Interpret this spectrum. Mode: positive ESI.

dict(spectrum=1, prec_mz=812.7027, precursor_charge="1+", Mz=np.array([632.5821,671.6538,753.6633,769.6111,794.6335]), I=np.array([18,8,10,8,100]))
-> The ion is C48H94NO8+. A better scan would help confirm this. Some main peaks are unassigned, so the spectrum may be mixed. tR 1483 s.

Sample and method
Sample origin: Homo sapiens
Instrument: LTQ Orbitrap Velos
Study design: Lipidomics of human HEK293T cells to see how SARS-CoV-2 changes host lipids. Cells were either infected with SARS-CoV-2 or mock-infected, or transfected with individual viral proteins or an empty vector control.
Time: 48 h
Strain: HEK293T
Material: cells
Title: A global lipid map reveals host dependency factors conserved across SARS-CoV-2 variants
